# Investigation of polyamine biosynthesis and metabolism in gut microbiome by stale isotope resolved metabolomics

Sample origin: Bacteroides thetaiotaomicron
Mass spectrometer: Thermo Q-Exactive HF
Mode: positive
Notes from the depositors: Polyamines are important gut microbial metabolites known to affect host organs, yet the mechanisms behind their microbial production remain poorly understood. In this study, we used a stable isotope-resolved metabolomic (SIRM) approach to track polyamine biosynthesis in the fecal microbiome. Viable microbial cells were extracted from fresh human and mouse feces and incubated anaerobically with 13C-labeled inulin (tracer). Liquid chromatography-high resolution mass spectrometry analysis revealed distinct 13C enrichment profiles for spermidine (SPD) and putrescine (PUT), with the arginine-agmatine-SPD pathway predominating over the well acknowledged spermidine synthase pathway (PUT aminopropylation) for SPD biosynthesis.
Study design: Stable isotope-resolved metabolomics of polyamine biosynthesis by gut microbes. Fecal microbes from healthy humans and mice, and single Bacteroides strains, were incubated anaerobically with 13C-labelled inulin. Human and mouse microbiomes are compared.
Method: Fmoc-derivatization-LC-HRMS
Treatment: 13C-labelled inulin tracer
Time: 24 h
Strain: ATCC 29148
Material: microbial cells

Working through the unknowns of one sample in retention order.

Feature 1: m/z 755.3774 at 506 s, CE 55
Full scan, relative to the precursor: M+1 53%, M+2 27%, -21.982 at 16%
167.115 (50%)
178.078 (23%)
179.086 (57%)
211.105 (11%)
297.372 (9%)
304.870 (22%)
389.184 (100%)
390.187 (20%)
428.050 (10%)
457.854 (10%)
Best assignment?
Ion C44H52N4NaO6+, likely [2M+Na]+ of C22H26N2O3; structure open. Likely class: Fluorenes. This ion alone may not settle the call.
Assigned peaks: m/z 178.078 C14H10+•; m/z 179.086 C14H11+; m/z 389.184 C19H25N4O5+

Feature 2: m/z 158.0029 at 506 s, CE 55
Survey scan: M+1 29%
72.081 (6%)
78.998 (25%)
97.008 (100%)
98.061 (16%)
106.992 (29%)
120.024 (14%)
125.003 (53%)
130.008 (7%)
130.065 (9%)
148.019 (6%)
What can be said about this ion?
No confident formula. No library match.

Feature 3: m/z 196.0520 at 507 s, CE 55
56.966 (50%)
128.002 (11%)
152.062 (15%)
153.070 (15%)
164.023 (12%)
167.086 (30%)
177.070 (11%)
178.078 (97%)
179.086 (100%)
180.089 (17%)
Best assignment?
Reads as calcium adduct ion (CaC7H12N2O2+).
